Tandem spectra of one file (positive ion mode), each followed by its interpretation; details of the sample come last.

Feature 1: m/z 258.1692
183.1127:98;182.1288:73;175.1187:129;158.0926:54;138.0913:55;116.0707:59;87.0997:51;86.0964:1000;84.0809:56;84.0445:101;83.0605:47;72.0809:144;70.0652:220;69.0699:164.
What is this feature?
Tentative composition C13H24NO4+. This spectrum alone may not be enough to confirm it. (p = 0.58). Observed at 2.8 min.
Assigned peaks: 69.0699 C5H9+; 70.0652 C4H8N+; 72.0809 C4H10N+; 84.0445 C4H6NO+; 84.0809 C5H10N+; 86.0964 C5H12N+; 116.0707 C5H10NO2+; 138.0913 C8H12NO+

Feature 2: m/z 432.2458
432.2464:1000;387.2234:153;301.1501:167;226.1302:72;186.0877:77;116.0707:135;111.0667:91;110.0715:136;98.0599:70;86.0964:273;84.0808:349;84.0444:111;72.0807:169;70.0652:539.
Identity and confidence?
Tentative composition C18H34N5O7+. This spectrum alone may not be enough to confirm it. (p = 0.52). Observed at 2.8 min.
Assigned peaks: 70.0652 C4H8N+; 72.0807 C4H10N+; 84.0444 C4H6NO+; 84.0808 C5H10N+; 86.0964 C5H12N+; 98.0599 C5H8NO+; 110.0715 C5H8N3+; 111.0667 C4H7N4+; 116.0707 C5H10NO2+; 186.0877 C7H12N3O3+; 226.1302 C9H16N5O2+; 301.1501 C12H21N4O5+; 387.2234 C17H31N4O6+ (loss of CH3NO); 432.2464 C18H34N5O7+ precursor

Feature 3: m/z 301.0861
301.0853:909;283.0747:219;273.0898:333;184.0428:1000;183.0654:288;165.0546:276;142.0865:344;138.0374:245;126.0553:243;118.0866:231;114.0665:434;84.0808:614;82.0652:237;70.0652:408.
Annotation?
Precursor loses H2O to 283.0747, CO to 273.0898. By mass alone: 142.0865 C7H12NO2+, 126.0553 C6H8NO2+, 118.0866 C5H12NO2+, 84.0808 C5H10N+, 82.0652 C5H8N+, 70.0652 C4H8N+. Possible markers: 84.0808 (lysine or pipecolate immonium), 70.0652 (proline immonium). No formula scored well. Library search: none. Observed at 2.8 min.

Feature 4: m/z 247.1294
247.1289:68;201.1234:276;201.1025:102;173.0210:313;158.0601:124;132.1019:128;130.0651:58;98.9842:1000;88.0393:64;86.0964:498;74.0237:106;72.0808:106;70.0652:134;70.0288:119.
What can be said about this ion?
C10H19N2O5+; most likely C10H18N2O5 as [M+H]+. No structure assigned. A better scan would help confirm this. (p = 0.93). Observed at 2.8 min.
Ranked candidates for C10H18N2O5 [M+H]+: Asp-Ile, CCC(C)C(NC(=O)C(N)CC(=O)O)C(=O)O, p=8%; beta-Aspartylleucine, CC(C)CC(NC(=O)CC(N)C(=O)O)C(=O)O, p=6%; aspartylleucine, CC(C)CC(NC(=O)C(N)CC(=O)O)C(=O)O, p=6%; beta-Asp-Ile, CCC(C)C(NC(=O)CC(N)C(=O)O)C(=O)O, p=6%; Leu-Asp, CC(C)CC(N)C(=O)NC(CC(=O)O)C(=O)O, p=6%; other, p=68%
Assigned peaks: 70.0288 C3H4NO+; 70.0652 C4H8N+; 72.0808 C4H10N+; 74.0237 C2H4NO2+; 86.0964 C5H12N+; 88.0393 C3H6NO2+; 130.0651 C9H8N+; 132.1019 C6H14NO2+; 158.0601 C10H8NO+ (loss of H11NO4); 201.1234 C9H17N2O3+ (loss of CH2O2); 247.1289 C10H19N2O5+ precursor

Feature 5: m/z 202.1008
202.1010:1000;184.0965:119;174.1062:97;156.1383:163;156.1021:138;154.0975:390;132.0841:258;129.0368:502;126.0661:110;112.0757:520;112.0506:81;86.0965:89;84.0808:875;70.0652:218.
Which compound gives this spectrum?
Tentative composition C8H16N3OS+. (p = 0.54). Observed at 2.8 min.
Assigned peaks: 70.0652 C4H8N+; 84.0808 C5H10N+; 86.0965 C5H12N+; 112.0506 C4H6N3O+ (loss of C4H10S); 112.0757 C6H10NO+ (loss of C2H6N2S); 126.0661 C5H8N3O+ (loss of C3H8S); 129.0368 C6H9OS+ (loss of C2H7N3); 132.0841 C6H14NS+ (loss of C2H2N2O); 154.0975 C7H12N3O+ (loss of CH4S); 174.1062 C7H16N3S+ (loss of CO); 202.1010 C8H16N3OS+ precursor

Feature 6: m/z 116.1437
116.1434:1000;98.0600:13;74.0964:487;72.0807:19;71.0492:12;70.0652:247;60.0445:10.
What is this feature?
C7H18N+; most likely C7H17N as [M+H]+. No structure assigned. Class: Organonitrogen compounds. (p = 0.87). Observed at 2.8 min.
Assigned peaks: 74.0964 C4H12N+ (loss of C3H6); 116.1434 C7H18N+ precursor

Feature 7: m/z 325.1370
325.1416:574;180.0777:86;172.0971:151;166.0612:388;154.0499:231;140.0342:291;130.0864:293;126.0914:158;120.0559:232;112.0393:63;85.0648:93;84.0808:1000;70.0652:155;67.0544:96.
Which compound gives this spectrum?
By mass alone: 172.0971 C8H14NO3+, 154.0499 C7H8NO3+, 140.0342 C6H6NO3+, 130.0864 C6H12NO2+, 126.0914 C7H12NO+, 112.0393 C5H6NO2+, 85.0648 C5H9O+, 84.0808 C5H10N+, 70.0652 C4H8N+, 67.0544 C5H7+. Possible markers: 84.0808 (lysine or pipecolate immonium), 70.0652 (proline immonium). No formula scored well. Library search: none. Observed at 2.9 min.

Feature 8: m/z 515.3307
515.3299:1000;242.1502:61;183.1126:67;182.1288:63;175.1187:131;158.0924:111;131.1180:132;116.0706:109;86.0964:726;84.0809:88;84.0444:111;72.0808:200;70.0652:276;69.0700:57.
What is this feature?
Tentative composition C22H43N8O6+. (p = 0.71). Observed at 2.9 min.
Assigned peaks: 69.0700 C5H9+; 70.0652 C4H8N+; 72.0808 C4H10N+; 84.0444 C4H6NO+; 84.0809 C5H10N+; 86.0964 C5H12N+; 116.0706 C5H10NO2+; 131.1180 C6H15N2O+; 158.0924 C6H12N3O2+; 175.1187 C6H15N4O2+; 182.1288 C9H16N3O+; 183.1126 C9H15N2O2+; 242.1502 C11H20N3O3+; 515.3299 C22H43N8O6+ precursor

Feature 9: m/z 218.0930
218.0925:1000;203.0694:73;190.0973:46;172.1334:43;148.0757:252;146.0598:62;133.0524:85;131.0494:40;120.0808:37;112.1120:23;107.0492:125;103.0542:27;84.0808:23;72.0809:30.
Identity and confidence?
[M+H]+ of C11H11N3O2; best candidate, uncertain: CN1C(=N)NC(=O)C1=Cc1ccc(O)cc1. Class: Carboxylic acids and derivatives. (p = 0.64). Observed at 2.9 min.
Ranked candidates for C11H11N3O2 [M+H]+: CN1C(=N)NC(=O)C1=Cc1ccc(O)cc1, p=64%; other, p=36%
Assigned peaks: 103.0542 C8H7+; 107.0492 C7H7O+; 120.0808 C8H10N+ (loss of C3H2N2O2); 131.0494 C9H7O+ (loss of C2H5N3O); 133.0524 C8H7NO+•; 146.0598 C9H8NO+ (loss of C2H4N2O); 148.0757 C9H10NO+ (loss of C2H2N2O); 190.0973 C10H12N3O+ (loss of CO); 203.0694 C10H9N3O2+•; 218.0925 C11H12N3O2+ precursor

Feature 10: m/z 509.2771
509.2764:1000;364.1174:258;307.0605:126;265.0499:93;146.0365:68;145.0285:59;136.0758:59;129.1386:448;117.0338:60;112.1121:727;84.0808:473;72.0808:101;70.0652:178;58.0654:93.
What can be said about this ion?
Tentative composition C28H37N4O5+. (p = 0.69). Observed at 2.9 min.
Assigned peaks: 58.0654 C3H8N+; 70.0652 C4H8N+; 72.0808 C4H10N+; 84.0808 C5H10N+; 112.1121 C7H14N+; 117.0338 C8H5O+; 129.1386 C7H17N2+; 136.0758 C8H10NO+; 145.0285 C9H5O2+; 307.0605 C18H11O5+; 364.1174 C21H18NO5+; 509.2764 C28H37N4O5+ precursor

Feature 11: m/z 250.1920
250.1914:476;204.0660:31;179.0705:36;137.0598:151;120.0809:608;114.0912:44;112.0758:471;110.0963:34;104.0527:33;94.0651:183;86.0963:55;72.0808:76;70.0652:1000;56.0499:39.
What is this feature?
C14H24N3O+; most likely C14H23N3O as [M+H]+. No structure assigned. (p = 0.76). Observed at 2.9 min.
Assigned peaks: 70.0652 C4H8N+; 72.0808 C4H10N+; 86.0963 C5H12N+; 94.0651 C6H8N+; 112.0758 C6H10NO+; 114.0912 C6H12NO+; 120.0809 C8H10N+; 250.1914 C14H24N3O+ precursor

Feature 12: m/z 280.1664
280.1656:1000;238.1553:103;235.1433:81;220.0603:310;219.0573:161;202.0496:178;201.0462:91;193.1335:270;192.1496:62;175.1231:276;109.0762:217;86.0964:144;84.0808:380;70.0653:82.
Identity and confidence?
Precursor loses C2H2O to 238.1553. By mass alone: 109.0762 C6H9N2+, 86.0964 C5H12N+, 84.0808 C5H10N+, 70.0653 C4H8N+. Possible markers: 86.0964 (leucine or isoleucine immonium), 84.0808 (lysine or pipecolate immonium), 70.0653 (proline immonium). No formula scored well. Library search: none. Observed at 2.9 min.

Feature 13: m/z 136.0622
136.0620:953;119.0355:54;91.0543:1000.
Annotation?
Ion formula C5H6N5+; adduct and structure open. Observed at 3.0 min.

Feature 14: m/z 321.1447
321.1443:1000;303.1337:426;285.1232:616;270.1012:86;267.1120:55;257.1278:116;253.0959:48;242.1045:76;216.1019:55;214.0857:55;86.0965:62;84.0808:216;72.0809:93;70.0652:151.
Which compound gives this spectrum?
Tentative composition C16H21N2O5+. This spectrum alone may not be enough to confirm it. (p = 0.67). Observed at 3.0 min.
Assigned peaks: 70.0652 C4H8N+; 72.0809 C4H10N+; 84.0808 C5H10N+; 86.0965 C5H12N+; 214.0857 C13H12NO2+; 216.1019 C13H14NO2+; 242.1045 C14H14N2O2+•; 253.0959 C15H13N2O2+ (loss of CH8O3); 257.1278 C15H17N2O2+ (loss of CH2O2 + H2O); 267.1120 C16H15N2O2+ (loss of 3 H2O); 270.1012 C15H14N2O3+•; 285.1232 C16H17N2O3+ (loss of 2 H2O); 303.1337 C16H19N2O4+ (loss of H2O); 321.1443 C16H21N2O5+ precursor

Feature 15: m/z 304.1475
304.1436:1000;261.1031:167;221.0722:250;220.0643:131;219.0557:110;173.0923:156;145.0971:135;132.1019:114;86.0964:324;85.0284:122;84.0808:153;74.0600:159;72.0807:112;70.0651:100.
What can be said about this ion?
By mass alone: 145.0971 C6H13N2O2+, 132.1019 C6H14NO2+, 86.0964 C5H12N+, 85.0284 C4H5O2+, 84.0808 C5H10N+, 74.0600 C3H8NO+, 72.0807 C4H10N+, 70.0651 C4H8N+. Possible markers: 86.0964 (leucine or isoleucine immonium), 84.0808 (lysine or pipecolate immonium), 70.0651 (proline immonium). Ranked ion formulas (unconfirmed): C16H19FN3O2+ (94% of fragment height). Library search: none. Observed at 3.1 min.

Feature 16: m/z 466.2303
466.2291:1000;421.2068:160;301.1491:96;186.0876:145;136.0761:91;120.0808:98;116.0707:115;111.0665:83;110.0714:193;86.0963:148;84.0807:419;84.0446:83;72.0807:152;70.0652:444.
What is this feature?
Precursor loses CH3NO to 421.2068. By mass alone: 136.0761 C8H10NO+, 120.0808 C8H10N+, 116.0707 C5H10NO2+, 111.0665 C4H7N4+, 86.0963 C5H12N+, 84.0807 C5H10N+, 84.0446 C4H6NO+, 72.0807 C4H10N+, 70.0652 C4H8N+. Possible markers: 136.0761 (tyrosine immonium), 120.0808 (phenylalanine immonium), 86.0963 (leucine or isoleucine immonium). Ranked ion formulas (unconfirmed): C21H32N5O7+ (95% of fragment height). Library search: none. Observed at 3.1 min.

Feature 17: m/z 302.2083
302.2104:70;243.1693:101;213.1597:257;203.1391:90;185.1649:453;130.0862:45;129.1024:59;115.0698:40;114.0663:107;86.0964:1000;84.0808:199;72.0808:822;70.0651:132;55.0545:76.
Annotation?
Tentatively Ile-Val-Ala, CCC(C)C(N)C(=O)NC(C(=O)NC(C)C(=O)O)C(C)C or a related isomer (C14H27N3O4, [M+H]+). (p = 0.51). Observed at 3.1 min.
Ranked candidates for C14H27N3O4 [M+H]+: Ile-Val-Ala, CCC(C)C(N)C(=O)NC(C(=O)NC(C)C(=O)O)C(C)C, p=24%; Val-Ile-Ala, CCC(C)C(NC(=O)C(N)C(C)C)C(=O)NC(C)C(=O)O, p=4%; Leu-Val-Ala, CC(C)CC(N)C(=O)NC(C(=O)NC(C)C(=O)O)C(C)C, p=3%; other, p=69%
Assigned peaks: 55.0545 C4H7+; 70.0651 C4H8N+; 72.0808 C4H10N+; 84.0808 C5H10N+; 86.0964 C5H12N+; 114.0663 C4H8N3O+; 129.1024 C6H13N2O+; 130.0862 C6H12NO2+; 185.1649 C10H21N2O+; 203.1391 C9H19N2O3+ (loss of C5H9NO); 213.1597 C11H21N2O2+ (loss of C3H7NO2); 243.1693 C12H23N2O3+ (loss of C2H5NO); 302.2104 C14H28N3O4+ precursor

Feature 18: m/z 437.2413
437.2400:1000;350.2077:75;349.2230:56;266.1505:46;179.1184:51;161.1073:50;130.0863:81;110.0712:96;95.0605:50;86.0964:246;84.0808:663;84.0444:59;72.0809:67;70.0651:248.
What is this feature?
By mass alone: 161.1073 C10H13N2+, 130.0863 C6H12NO2+, 110.0712 C5H8N3+, 95.0605 C5H7N2+, 86.0964 C5H12N+, 84.0808 C5H10N+, 84.0444 C4H6NO+, 72.0809 C4H10N+, 70.0651 C4H8N+. Possible markers: 86.0964 (leucine or isoleucine immonium), 84.0808 (lysine or pipecolate immonium), 70.0651 (proline immonium). Ranked ion formulas (unconfirmed): C21H33N4O6+ (100% of fragment height). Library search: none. Observed at 3.1 min.

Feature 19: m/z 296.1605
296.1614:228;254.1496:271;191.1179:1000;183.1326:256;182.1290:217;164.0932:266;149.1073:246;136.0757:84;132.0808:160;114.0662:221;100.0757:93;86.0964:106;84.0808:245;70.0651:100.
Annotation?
Tentative composition C14H22N3O4+. This spectrum alone may not be enough to confirm it. (p = 0.52). Observed at 3.1 min.
Assigned peaks: 70.0651 C4H8N+; 84.0808 C5H10N+; 86.0964 C5H12N+; 100.0757 C5H10NO+; 114.0662 C4H8N3O+; 132.0808 C9H10N+; 136.0757 C8H10NO+; 149.1073 C9H13N2+; 182.1290 C9H16N3O+; 191.1179 C11H15N2O+; 254.1496 C12H20N3O3+ (loss of C2H2O); 296.1614 C14H22N3O4+ precursor

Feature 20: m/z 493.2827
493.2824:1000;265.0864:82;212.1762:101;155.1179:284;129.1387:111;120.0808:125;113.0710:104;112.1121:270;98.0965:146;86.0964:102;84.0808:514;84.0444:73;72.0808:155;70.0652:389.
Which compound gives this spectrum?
Tentatively O=C1CC2NCCCNCCCCN(CCCN1)C(=O)C1c3c(cccc32)OC1c1ccc(O)cc1 or a related isomer (C28H36N4O4, [M+H]+). (p = 0.51). Observed at 3.1 min.
Ranked candidates for C28H36N4O4 [M+H]+: O=C1C2c3cc(ccc3OC2c2ccc(O)cc2)C2CC(O)=NCCCN1CCCCNCCCN2, p=30%; O=C1CC2NCCCNCCCCN(CCCN1)C(=O)C1c3c(cccc32)OC1c1ccc(O)cc1, p=18%; O=C1CC2NCCCNCCCCN(CCCN1)C(=O)C=Cc1ccc(O)c(c1)Oc1ccc2cc1, p=8%; other, p=44%
Assigned peaks: 70.0652 C4H8N+; 72.0808 C4H10N+; 84.0444 C4H6NO+; 84.0808 C5H10N+; 86.0964 C5H12N+; 98.0965 C6H12N+; 112.1121 C7H14N+; 113.0710 C5H9N2O+; 120.0808 C8H10N+; 129.1387 C7H17N2+; 155.1179 C8H15N2O+; 212.1762 C11H22N3O+; 265.0864 C17H13O3+; 493.2824 C28H37N4O4+ precursor

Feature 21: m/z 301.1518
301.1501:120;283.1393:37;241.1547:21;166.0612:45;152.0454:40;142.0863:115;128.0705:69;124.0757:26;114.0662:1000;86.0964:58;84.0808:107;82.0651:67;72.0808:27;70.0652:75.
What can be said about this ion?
C12H21N4O5+; most likely C12H20N4O5 as [M+H]+. No structure assigned. A better scan would help confirm this. (p = 0.76). Observed at 3.1 min.
Assigned peaks: 70.0652 C4H8N+; 82.0651 C5H8N+; 84.0808 C5H10N+; 86.0964 C5H12N+; 114.0662 C4H8N3O+; 128.0705 C6H10NO2+; 142.0863 C7H12NO2+; 166.0612 C7H8N3O2+; 301.1501 C12H21N4O5+ precursor

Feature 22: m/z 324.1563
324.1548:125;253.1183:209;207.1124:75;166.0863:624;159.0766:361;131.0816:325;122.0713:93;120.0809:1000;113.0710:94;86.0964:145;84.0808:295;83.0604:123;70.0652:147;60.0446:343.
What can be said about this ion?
Likely Ala-Ser-Phe, CC(N)C(=O)NC(CO)C(=O)NC(Cc1ccccc1)C(=O)O or a close isomer (C15H21N3O5, [M+H]+). Class: Polypeptides. (p = 0.76). Observed at 3.1 min.
Ranked candidates for C15H21N3O5 [M+H]+: Ala-Ser-Phe, CC(N)C(=O)NC(CO)C(=O)NC(Cc1ccccc1)C(=O)O, p=76%; other, p=24%
Assigned peaks: 60.0446 C2H6NO+; 70.0652 C4H8N+; 83.0604 C4H7N2+; 84.0808 C5H10N+; 86.0964 C5H12N+; 113.0710 C5H9N2O+; 120.0809 C8H10N+; 122.0713 C6H8N3+; 131.0816 C5H11N2O2+; 159.0766 C6H11N2O3+; 166.0863 C9H12NO2+; 207.1124 C11H15N2O2+; 253.1183 C12H17N2O4+ (loss of C3H5NO); 324.1548 C15H22N3O5+ precursor

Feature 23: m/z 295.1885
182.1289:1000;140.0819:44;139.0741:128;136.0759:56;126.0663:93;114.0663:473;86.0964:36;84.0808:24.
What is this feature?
By mass alone: 126.0663 C5H8N3O+. Ranked ion formulas (unconfirmed): C13H23N6O2+ (100% of fragment height). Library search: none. Observed at 3.1 min.

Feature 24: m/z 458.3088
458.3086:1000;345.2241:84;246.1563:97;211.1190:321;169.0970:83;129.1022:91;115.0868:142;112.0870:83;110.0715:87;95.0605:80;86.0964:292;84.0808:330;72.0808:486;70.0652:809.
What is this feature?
C20H40N7O5+; most likely C20H39N7O5 as [M+H]+. No structure assigned. (p = 0.77). Observed at 3.1 min.
Assigned peaks: 70.0652 C4H8N+; 72.0808 C4H10N+; 84.0808 C5H10N+; 86.0964 C5H12N+; 95.0605 C5H7N2+; 110.0715 C5H8N3+; 112.0870 C5H10N3+; 115.0868 C5H11N2O+; 129.1022 C6H13N2O+; 169.0970 C8H13N2O2+; 211.1190 C9H15N4O2+; 246.1563 C9H20N5O3+; 345.2241 C14H29N6O4+; 458.3086 C20H40N7O5+ precursor

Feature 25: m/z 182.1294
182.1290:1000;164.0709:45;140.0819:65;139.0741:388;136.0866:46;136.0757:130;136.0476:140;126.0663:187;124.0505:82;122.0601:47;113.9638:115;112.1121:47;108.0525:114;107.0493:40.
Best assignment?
C9H16N3O+; most likely C9H15N3O as [M+H]+. No structure assigned. (p = 0.84). Observed at 3.1 min.
Assigned peaks: 107.0493 C7H7O+ (loss of C2H9N3); 112.1121 C7H14N+ (loss of C2H2N2O); 122.0601 C7H8NO+ (loss of C2H8N2); 124.0505 C5H6N3O+ (loss of C4H10); 126.0663 C5H8N3O+ (loss of C4H8); 136.0757 C8H10NO+ (loss of CH6N2); 136.0866 C7H10N3+ (loss of C2H6O); 139.0741 C6H9N3O+•; 140.0819 C6H10N3O+ (loss of C3H6); 182.1290 C9H16N3O+ precursor

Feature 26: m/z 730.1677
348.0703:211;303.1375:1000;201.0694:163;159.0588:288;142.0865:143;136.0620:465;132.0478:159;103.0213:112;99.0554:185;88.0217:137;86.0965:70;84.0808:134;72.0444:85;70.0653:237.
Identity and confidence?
Likely 3'-dephospho-acetyl-coenzyme A, CC(=O)SCCNC(=O)CCNC(=O)C(O)C(C)(C)COP(=O)(O)OP(=O)(O)OCC1OC(n2cnc3c(N)ncnc32)C(O)C1O (C23H37N7O14P2S, [M+H]+). Class: Fatty Acyls. (p = 0.73). Observed at 3.2 min.
Ranked candidates for C23H37N7O14P2S [M+H]+: 3'-dephospho-acetyl-coenzyme A, CC(=O)SCCNC(=O)CCNC(=O)C(O)C(C)(C)COP(=O)(O)OP(=O)(O)OCC1OC(n2cnc3c(N)ncnc32)C(O)C1O, p=73%; other, p=27%
Assigned peaks: 70.0653 C4H8N+; 72.0444 C3H6NO+; 84.0808 C5H10N+; 86.0965 C5H12N+; 88.0217 C3H6NS+; 99.0554 C4H7N2O+; 103.0213 C4H7OS+ (piece *CCSC(C)=O); 132.0478 C5H10NOS+; 136.0620 C5H6N5+ protonated adenine; 142.0865 C7H12NO2+; 159.0588 C6H11N2OS+

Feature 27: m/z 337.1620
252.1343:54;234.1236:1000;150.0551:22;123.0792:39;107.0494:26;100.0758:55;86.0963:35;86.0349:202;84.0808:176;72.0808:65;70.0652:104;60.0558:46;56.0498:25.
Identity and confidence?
By mass alone: 100.0758 C5H10NO+, 84.0808 C5H10N+, 72.0808 C4H10N+, 70.0652 C4H8N+. Possible markers: 84.0808 (lysine or pipecolate immonium). No formula scored well. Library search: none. Observed at 3.2 min.

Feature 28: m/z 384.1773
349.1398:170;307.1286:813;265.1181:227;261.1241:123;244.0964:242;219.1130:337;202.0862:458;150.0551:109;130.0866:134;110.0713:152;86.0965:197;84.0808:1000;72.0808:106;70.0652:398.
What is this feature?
Tentative composition C17H26N3O7+. (p = 0.64). Observed at 3.2 min.
Assigned peaks: 70.0652 C4H8N+; 72.0808 C4H10N+; 84.0808 C5H10N+; 86.0965 C5H12N+; 110.0713 C5H8N3+; 130.0866 C6H12NO2+; 150.0551 C8H8NO2+; 202.0862 C12H12NO2+; 219.1130 C12H15N2O2+; 244.0964 C14H14NO3+; 261.1241 C14H17N2O3+; 265.1181 C13H17N2O4+; 307.1286 C15H19N2O5+ (loss of C2H7NO2); 349.1398 C17H21N2O6+ (loss of H2O + NH3)

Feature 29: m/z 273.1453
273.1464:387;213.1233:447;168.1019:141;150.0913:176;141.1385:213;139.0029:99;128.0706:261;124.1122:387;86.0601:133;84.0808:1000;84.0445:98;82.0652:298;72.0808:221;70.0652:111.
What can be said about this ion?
Tentative composition C12H21N2O5+. (p = 0.78). Observed at 3.2 min.
Assigned peaks: 70.0652 C4H8N+; 72.0808 C4H10N+; 82.0652 C5H8N+; 84.0445 C4H6NO+; 84.0808 C5H10N+; 86.0601 C4H8NO+; 124.1122 C8H14N+; 128.0706 C6H10NO2+; 141.1385 C8H17N2+; 150.0913 C9H12NO+; 168.1019 C9H14NO2+; 213.1233 C10H17N2O3+ (loss of C2H4O2); 273.1464 C12H21N2O5+ precursor

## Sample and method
Organism or sample type: Mus musculus
MS platform: Q Exactive
Method: Q Exactive
Strain: C57BL/6J
Material: feces
Title: Hyperglycemic Gut Antibiotic Resilience
Keywords: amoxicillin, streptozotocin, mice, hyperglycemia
